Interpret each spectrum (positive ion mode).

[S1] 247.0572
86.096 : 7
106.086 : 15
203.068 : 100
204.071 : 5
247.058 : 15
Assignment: Tentative composition C11H12NaO5+. Confidence 0.66. Retention 2.6 min.
Annotated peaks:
- m/z 203.068 C10H12NaO3+ (loss of CO2)
- m/z 247.058 precursor

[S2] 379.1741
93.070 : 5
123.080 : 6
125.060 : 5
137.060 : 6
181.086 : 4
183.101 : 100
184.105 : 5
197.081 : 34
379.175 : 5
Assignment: Ion C20H27O7+, likely [M+H]+ of C20H26O7; structure open. Confidence 0.80. Retention 2.6 min.
Annotated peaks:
- m/z 93.070 C7H9+
- m/z 123.080 C8H11O+
- m/z 125.060 C7H9O2+
- m/z 137.060 C8H9O2+
- m/z 181.086 C10H13O3+
- m/z 183.101 C10H15O3+
- m/z 197.081 C10H13O4+
- m/z 379.175 precursor
Possible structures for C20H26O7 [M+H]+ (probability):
- CC(=O)CC1CCCC=CC(=O)OC(CC(C)=O)CCC(=O)C=CC(=O)O1 (in silico) (21%)
- none of these (79%)

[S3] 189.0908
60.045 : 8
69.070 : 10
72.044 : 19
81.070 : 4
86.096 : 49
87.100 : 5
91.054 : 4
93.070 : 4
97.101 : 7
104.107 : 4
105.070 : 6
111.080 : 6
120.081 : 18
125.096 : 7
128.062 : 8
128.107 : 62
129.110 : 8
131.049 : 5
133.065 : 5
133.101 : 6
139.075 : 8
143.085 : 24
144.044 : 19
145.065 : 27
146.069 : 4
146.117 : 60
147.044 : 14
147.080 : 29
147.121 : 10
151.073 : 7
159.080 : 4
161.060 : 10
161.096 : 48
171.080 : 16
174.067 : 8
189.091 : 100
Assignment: Neutral losses: H2O to 171.080, CO to 161.096, C2H2O to 147.080, CH2O2 to 143.085. By mass alone: 143.085 C11H11+, 133.101 C10H13+, 128.107 C7H14NO+, 125.096 C8H13O+, 120.081 C8H10N+, 111.080 C7H11O+, 105.070 C8H9+, 93.070 C7H9+, 91.054 C7H7+, 86.096 C5H12N+, 81.070 C6H9+, 69.070 C5H9+. Possible markers: 120.081 (phenylalanine immonium), 86.096 (leucine or isoleucine immonium). Retention 2.6 min.

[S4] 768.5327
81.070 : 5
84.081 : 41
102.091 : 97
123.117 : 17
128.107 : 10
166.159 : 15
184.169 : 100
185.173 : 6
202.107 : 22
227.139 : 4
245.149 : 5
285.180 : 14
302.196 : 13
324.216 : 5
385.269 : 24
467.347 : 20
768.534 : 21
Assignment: By mass alone: 166.159 C11H20N+, 128.107 C7H14NO+, 123.117 C9H15+, 102.091 C5H12NO+, 84.081 C5H10N+, 81.070 C6H9+. Possible markers: 84.081 (lysine or pipecolate immonium). Retention 2.6 min.

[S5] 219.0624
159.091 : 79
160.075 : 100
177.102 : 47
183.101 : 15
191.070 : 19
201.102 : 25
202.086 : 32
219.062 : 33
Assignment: Tentative composition C10H12NaO4+. Much of the strong signal is not assigned to this ion. Retention 2.6 min.

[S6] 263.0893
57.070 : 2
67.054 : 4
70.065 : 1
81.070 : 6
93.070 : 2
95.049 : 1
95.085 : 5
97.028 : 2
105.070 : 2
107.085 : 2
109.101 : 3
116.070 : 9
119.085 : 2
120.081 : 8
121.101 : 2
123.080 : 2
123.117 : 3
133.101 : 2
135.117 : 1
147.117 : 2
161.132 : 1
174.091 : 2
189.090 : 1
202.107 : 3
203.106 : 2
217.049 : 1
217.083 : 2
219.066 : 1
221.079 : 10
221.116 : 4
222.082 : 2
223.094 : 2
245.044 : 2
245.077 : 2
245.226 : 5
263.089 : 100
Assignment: Neutral losses: C2H2O to 221.079, CH2O2 to 217.083, C2H2O3 to 189.090. By mass alone: 135.117 C10H15+, 133.101 C10H13+, 123.117 C9H15+, 123.080 C8H11O+, 121.101 C9H13+, 120.081 C8H10N+, 119.085 C9H11+, 116.070 C5H10NO2+, 109.101 C8H13+, 107.085 C8H11+, 105.070 C8H9+, 97.028 C5H5O2+, 95.085 C7H11+, 95.049 C6H7O+, 93.070 C7H9+, 81.070 C6H9+, 70.065 C4H8N+, 67.054 C5H7+, 57.070 C4H9+. Possible markers: 120.081 (phenylalanine immonium). Retention 2.6 min.

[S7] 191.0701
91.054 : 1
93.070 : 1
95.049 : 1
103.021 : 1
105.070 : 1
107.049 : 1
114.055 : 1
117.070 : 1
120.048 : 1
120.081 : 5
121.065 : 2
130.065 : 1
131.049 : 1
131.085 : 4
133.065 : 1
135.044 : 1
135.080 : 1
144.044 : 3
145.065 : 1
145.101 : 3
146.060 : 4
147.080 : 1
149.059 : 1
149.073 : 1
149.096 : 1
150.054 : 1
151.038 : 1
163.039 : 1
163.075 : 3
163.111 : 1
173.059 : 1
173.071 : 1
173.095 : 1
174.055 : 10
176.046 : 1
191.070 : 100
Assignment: Neutral losses: CO to 163.075. By mass alone: 135.080 C9H11O+, 131.085 C10H11+, 130.065 C9H8N+, 121.065 C8H9O+, 117.070 C9H9+, 114.055 C5H8NO2+, 107.049 C7H7O+, 105.070 C8H9+, 95.049 C6H7O+, 93.070 C7H9+, 91.054 C7H7+. Retention 2.6 min.

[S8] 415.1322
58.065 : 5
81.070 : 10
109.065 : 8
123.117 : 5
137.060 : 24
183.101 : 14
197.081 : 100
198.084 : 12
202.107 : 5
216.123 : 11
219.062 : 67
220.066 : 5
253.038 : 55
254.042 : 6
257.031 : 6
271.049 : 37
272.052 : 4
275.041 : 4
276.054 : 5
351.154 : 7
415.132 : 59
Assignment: Tentative composition C16H20N6NaO6+. Another ion of the same compound would help confirm this. Confidence 0.79. Retention 2.6 min.
Annotated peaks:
- m/z 58.065 C3H8N+
- m/z 81.070 C6H9+
- m/z 109.065 C7H9O+
- m/z 123.117 C9H15+
- m/z 137.060 C8H9O2+
- m/z 183.101 C10H15O3+
- m/z 197.081 C10H13O4+
- m/z 202.107 C9H16NO4+
- m/z 216.123 C10H18NO4+
- m/z 275.041 C11H7N4O5+
- m/z 415.132 precursor

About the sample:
Acquired on: Q Exactive
Method: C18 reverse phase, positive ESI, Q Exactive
Run type: pooled QC
Project: Chemical and Genetic Fungal Diversity
